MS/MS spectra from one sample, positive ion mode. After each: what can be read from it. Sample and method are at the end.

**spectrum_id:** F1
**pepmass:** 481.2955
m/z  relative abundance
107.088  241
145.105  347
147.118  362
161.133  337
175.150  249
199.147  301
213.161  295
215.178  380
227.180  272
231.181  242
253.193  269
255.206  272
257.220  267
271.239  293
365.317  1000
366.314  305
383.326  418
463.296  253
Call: The ion is C27H45O5S+. A better scan would help confirm this. Much of the strong signal is not assigned to this ion. Retention time: 324 s.

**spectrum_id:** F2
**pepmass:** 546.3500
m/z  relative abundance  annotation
101.076  38
104.077  48
104.112  422
105.117  36
146.983  167
155.041  35
164.996  51
184.071  84
249.259  38
341.297  154
342.252  37
342.311  64
443.239  35
443.270  54
487.168  37
487.280  1000  C23H45NaO7P+ (loss of C3H9N)
488.170  50
488.279  257
Call: Tentatively the lipid LPC 18:0 (C26H54NO7P, [M+Na]+). Retention time: 384 s.

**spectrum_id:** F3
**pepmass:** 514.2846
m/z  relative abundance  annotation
126.010  118
126.025  163
171.061  108
189.128  145  C13H17O+
208.063  257  C7H14NO4S+
209.139  185  C9H21O5+
211.154  316
227.143  179  C16H19O+
241.160  104
253.152  269
255.184  104
317.220  107
335.237  1000
336.236  317
337.250  125  C24H33O+ (loss of C2H11NO6S)
353.244  205  C24H33O2+ (loss of C2H11NO5S)
460.251  261  C26H38NO4S+ (loss of 3 H2O)
462.258  119
Call: Ion C26H44NO7S+, likely [M+H]+ of C26H43NO7S; structure open. Retention time: 243 s.
Structure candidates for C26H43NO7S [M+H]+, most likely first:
  0.40 7-oxo-taurodeoxycholate, CC(CCC(=O)NCCS(=O)(=O)O)C1CCC2C3C(=O)CC4CC(O)CCC4(C)C3CC(O)C12C
  0.60 none of these

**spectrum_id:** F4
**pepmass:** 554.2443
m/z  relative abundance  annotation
107.083  26
148.007  33
182.048  26
211.157  31
385.652  34
413.248  35
484.251  26
500.153  40
500.228  48  C27H34NO8+ (loss of C2H2N2)
502.268  33
504.259  27
518.199  92
518.239  103
519.236  25
536.240  199  C29H34N3O7+ (loss of H2O)
537.226  46  C29H33N2O8+ (loss of NH3)
538.228  48
554.245  1000  precursor
Call: Tentative composition C29H36N3O8+. A better scan would help confirm this. Retention time: 259 s.

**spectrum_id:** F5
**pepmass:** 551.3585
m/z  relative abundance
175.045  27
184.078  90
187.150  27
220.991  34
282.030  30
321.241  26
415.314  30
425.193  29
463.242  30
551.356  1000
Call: Tentative composition C29H52NaO8+. A better scan would help confirm this. Retention time: 388 s.

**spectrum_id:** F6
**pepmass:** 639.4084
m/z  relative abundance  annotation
155.066  31  C6H12NaO3+
165.087  42  C8H14NaO2+
171.063  65  C6H12NaO4+
184.080  53
335.241  34  C17H35O6+
337.208  30
639.411  1000  precursor
Call: Ion C33H60NaO10+, likely [M+Na]+ of C33H60O10; structure open. A better scan would help confirm this. Retention time: 387 s.

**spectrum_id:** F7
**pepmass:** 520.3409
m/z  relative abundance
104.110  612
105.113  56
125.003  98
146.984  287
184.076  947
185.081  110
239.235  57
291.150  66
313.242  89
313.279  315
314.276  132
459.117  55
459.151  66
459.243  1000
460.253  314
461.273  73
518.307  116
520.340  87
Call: The ion is C26H51NO7P+. A better scan would help confirm this. Much of the strong signal is not assigned to this ion. Retention time: 352 s.

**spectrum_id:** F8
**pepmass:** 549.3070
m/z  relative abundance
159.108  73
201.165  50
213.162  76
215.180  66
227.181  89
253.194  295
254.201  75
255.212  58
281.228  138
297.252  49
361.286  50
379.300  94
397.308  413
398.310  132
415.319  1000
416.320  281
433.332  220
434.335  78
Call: Ion C27H49O9S+, likely [M+H]+ of C27H48O9S; structure open. Much of the strong signal is not assigned to this ion. Retention time: 265 s.

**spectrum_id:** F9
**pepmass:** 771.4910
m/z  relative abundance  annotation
125.005  42
127.059  43
133.087  45
184.036  64  C4H11NO5P+
184.077  1000  C12H10NO+
185.077  104  C4H13N2O6+
194.989  42
287.257  50  C17H35O3+
448.223  48
667.038  43
771.487  579  precursor
Call: Likely the lipid PS 34:5 (C40H68NO10P, [M+NH4]+). Retention time: 387 s.

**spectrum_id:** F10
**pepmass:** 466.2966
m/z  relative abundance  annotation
107.090  301
126.025  1000
135.120  294
149.135  374
159.118  237  C12H15+
163.115  203  C8H19OS+
177.131  317  C9H21OS+
189.164  266  C14H21+
191.146  206  C10H23OS+
203.181  205  C12H27S+
208.069  527
213.165  233
215.174  187
229.200  232  C14H29S+
323.272  511  C24H35+ (loss of C2H9NO4S)
324.277  237
341.284  764
466.303  283  precursor
Call: The ion is C26H44NO4S+. Class: Steroids and steroid derivatives. Retention time: 317 s.

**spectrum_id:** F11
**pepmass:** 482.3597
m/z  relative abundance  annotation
104.111  672
105.096  35
105.120  31
125.003  182
184.029  45
184.074  1000
185.077  128
285.022  35
339.291  56  C21H39O3+ (loss of C3H14NO3P)
464.354  33
482.356  259  precursor
Call: Ion C24H53NO6P+, likely [M+H]+ of C24H52NO6P; structure open. A better scan would help confirm this. Retention time: 361 s.

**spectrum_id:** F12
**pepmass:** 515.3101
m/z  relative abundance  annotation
104.110  414
146.986  140
164.998  41
239.238  31
240.097  44
254.999  49
313.245  57
313.278  255
331.210  32
415.227  57  C23H36KO4+ (loss of C6H12O)
459.247  1000  C25H40KO5+ (loss of C4H8)
460.234  59
460.265  78
478.334  37
Call: Tentative composition C29H48KO5+. Another ion of the same compound would help confirm this. Retention time: 354 s.

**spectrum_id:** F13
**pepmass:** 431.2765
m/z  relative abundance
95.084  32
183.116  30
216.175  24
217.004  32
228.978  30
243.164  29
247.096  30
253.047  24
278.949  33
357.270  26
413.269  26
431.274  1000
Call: Tentative composition C24H40NaO5+. A better scan would help confirm this. Retention time: 296 s.

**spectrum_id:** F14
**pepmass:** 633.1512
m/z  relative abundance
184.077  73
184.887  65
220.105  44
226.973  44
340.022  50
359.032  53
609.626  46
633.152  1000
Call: Reads as siloxane background ion. A better scan would help confirm this. Retention time: 486 s.

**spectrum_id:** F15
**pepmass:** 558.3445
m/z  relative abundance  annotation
126.025  481
145.099  126
147.118  135  C11H15+
159.121  261  C9H19S+
211.151  214  C13H23S+
213.163  563  C16H21+
241.198  388  C15H29S+
250.110  1000  C10H20NO4S+
251.112  169
253.196  416
254.202  128
255.207  570
256.208  178
264.128  134  C11H22NO4S+
379.296  568  C27H39O+ (loss of C2H13NO6S)
380.309  152
504.313  819  C29H46NO4S+ (loss of 3 H2O)
505.317  340
Call: Tentatively CC(CCCC(C)C1CCC2C3C(O)CC4CC(O)CCC4(C)C3CC(O)C12C)C(=O)NCCS(=O)(=O)O or a related isomer (C29H51NO7S, [M+H]+). Class: Steroids and steroid derivatives. Retention time: 291 s.
Structure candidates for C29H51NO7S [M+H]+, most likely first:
  0.27 CC(CCCC(C)C1CCC2C3C(O)CC4CC(O)CCC4(C)C3CC(O)C12C)C(=O)NCCS(=O)(=O)O
  0.06 CC(CCCC(C)C1C(O)CC2C3C(O)CC4CC(O)CCC4(C)C3CCC21C)C(=O)NCCS(=O)(=O)O (in silico)
  0.05 CC(CCCC(C)C1CCC2C3C(O)CC4CC(O)CC(O)C4(C)C3CCC12C)C(=O)NCCS(=O)(=O)O
  0.62 none of these

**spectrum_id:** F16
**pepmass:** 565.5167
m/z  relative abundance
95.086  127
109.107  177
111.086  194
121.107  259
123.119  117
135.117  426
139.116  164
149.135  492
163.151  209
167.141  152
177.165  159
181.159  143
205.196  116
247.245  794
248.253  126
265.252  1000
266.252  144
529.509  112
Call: The ion is C36H69O4+. Much of the strong signal is not assigned to this ion. Retention time: 454 s.

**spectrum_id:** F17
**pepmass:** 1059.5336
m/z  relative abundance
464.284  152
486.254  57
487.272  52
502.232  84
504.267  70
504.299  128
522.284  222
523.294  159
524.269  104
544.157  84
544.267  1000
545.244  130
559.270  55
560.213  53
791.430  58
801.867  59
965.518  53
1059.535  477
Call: Tentative composition C52H89KN2NaO12S2+. Another ion of the same compound would help confirm this. Much of the strong signal is not assigned to this ion. Retention time: 288 s.

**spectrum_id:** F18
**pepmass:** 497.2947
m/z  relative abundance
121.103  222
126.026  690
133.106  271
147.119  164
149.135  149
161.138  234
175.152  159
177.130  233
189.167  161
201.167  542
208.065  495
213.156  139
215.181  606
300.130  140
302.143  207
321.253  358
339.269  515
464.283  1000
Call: The ion is C27H45O6S+. A better scan would help confirm this. Much of the strong signal is not assigned to this ion. Retention time: 289 s.

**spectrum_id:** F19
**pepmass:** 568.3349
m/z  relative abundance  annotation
104.090  58
104.112  276
105.108  39
109.106  37
112.993  37
125.005  83
184.076  1000  C12H10NO+
184.984  37
185.080  37
216.971  38
371.969  37
481.232  51  C25H38O7P+ (loss of C5H13N)
492.332  36
507.246  143
568.334  122  precursor
Call: Likely the lipid LPC 22:6 (C30H50NO7P, [M+H]+). Retention time: 347 s.

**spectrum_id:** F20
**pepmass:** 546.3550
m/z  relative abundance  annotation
104.110  145
124.998  37
132.991  38
142.942  468
146.982  42
149.129  42
184.075  1000  C12H10NO+
185.079  59
186.015  41  C3H9NO6P+
288.161  39
313.130  38
438.922  52
465.307  37
484.228  39
529.351  46
544.267  38
Call: Ion C28H53NO7P+, likely [M+H]+ of C28H52NO7P; structure open. Class: Glycerophospholipids. Retention time: 357 s.

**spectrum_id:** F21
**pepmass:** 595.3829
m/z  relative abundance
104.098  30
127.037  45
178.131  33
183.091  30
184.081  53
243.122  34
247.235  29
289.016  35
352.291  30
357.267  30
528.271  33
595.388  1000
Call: Tentative composition C33H55O9+. Another ion of the same compound would help confirm this. Retention time: 388 s.

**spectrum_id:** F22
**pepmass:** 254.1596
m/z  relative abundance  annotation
97.106  35
98.064  37
110.047  37
125.078  78
135.047  30
137.052  82
166.140  34
167.118  172  C9H15N2O+ (loss of C2H5N3O)
168.113  34
175.040  34
180.985  31
194.135  30
195.113  1000  C10H15N2O2+ (loss of CH5N3)
196.082  32
196.122  74
237.132  30
254.162  101  precursor
Call: Tentatively Verpacamide A, NC(N)=NCCCC1NC(=O)C2CCCN2C1=O or a related isomer (C11H19N5O2, [M+H]+). A better scan would help confirm this. Retention time: 26 s.
Structure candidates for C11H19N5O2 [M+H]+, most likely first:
  0.57 Verpacamide A, NC(N)=NCCCC1NC(=O)C2CCCN2C1=O
  0.43 none of these

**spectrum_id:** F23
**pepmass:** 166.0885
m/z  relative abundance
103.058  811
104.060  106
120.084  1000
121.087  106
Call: Losses from the precursor: CH2O2 to 120.084. Candidate ion formulas, none certain: C6H16NO2S+ 0.77. If right, neutral C6H15NO2S, [M+H]+. Under C6H16NO2S+: fragments: 120.084 C5H14NS+, 103.058 C5H11S+. Retention time: 33 s.

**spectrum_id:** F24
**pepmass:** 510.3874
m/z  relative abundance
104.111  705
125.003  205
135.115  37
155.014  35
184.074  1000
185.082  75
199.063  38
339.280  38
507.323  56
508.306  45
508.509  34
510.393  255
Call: Likely the lipid LPC O-18:0 (C26H56NO6P, [M+H]+). Retention time: 396 s.

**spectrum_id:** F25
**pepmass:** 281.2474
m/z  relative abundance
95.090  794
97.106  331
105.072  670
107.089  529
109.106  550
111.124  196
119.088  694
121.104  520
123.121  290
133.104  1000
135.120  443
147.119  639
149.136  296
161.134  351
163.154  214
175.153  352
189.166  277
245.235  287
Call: The ion is C18H33O2+. A better scan would help confirm this. Much of the strong signal is not assigned to this ion. Retention time: 432 s.

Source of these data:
Source given for the study: animalia
Mass spectrometer: maXis
Preparation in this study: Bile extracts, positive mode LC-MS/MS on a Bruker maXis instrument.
Material: bile
Method: positive mode LC-MS/MS, maXis
Title: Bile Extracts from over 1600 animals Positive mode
Tags: Bile Acids, Animals, Bile Salts
